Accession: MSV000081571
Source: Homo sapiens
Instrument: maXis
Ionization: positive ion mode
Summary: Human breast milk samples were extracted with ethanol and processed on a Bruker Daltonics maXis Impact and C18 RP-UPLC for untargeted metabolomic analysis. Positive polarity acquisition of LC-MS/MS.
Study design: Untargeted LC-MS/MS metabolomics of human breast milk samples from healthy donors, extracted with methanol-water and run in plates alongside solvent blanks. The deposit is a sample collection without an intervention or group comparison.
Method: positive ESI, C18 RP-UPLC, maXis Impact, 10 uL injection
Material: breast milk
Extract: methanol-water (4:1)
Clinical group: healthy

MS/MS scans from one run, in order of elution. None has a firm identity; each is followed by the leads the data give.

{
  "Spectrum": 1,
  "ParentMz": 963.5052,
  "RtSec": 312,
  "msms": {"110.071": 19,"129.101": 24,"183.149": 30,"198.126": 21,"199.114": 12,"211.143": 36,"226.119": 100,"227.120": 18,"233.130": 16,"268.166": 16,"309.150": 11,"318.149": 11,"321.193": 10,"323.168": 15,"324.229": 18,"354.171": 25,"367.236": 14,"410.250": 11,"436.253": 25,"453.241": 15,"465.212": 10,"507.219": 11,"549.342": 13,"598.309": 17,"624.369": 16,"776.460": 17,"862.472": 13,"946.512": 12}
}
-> Low-mass fragments fit 110.071 C5H8N3+. Possible markers: 110.071 (histidine immonium).

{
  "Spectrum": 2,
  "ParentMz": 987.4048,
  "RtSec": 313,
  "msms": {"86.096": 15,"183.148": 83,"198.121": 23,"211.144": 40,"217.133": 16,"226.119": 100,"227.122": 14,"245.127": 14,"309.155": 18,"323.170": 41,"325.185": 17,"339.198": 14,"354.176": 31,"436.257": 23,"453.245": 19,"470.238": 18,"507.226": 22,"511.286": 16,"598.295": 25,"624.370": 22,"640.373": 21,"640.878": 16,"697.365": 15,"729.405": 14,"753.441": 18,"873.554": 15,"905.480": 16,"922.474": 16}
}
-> Low-mass fragments fit 86.096 C5H12N+. Possible markers: 86.096 (leucine or isoleucine immonium).

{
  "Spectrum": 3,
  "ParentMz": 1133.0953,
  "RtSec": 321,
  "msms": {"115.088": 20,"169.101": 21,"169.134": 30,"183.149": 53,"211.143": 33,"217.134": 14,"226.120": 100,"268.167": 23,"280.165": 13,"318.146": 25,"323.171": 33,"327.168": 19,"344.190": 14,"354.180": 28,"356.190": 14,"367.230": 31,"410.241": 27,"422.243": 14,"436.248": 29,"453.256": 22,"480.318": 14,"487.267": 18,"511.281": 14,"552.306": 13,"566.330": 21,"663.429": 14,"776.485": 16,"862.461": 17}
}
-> Low-mass fragments fit 169.134 C9H17N2O+, 169.101 C13H13+.

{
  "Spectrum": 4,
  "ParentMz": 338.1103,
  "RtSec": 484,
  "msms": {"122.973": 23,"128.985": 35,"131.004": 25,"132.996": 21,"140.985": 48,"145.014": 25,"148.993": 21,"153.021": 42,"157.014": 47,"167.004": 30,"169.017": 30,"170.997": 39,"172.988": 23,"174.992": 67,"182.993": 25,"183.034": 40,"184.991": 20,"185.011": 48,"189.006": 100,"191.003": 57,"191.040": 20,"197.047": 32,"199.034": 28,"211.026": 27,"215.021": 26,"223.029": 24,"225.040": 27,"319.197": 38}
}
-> Low-mass fragments fit 145.014 C5H5O5+.

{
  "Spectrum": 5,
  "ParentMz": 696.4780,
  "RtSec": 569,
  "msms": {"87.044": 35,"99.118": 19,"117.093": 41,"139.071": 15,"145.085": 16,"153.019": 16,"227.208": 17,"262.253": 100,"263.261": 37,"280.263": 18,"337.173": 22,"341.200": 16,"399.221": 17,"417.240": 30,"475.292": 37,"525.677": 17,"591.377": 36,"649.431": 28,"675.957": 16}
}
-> Low-mass fragments fit 99.118 C7H15+, 87.044 C4H7O2+.
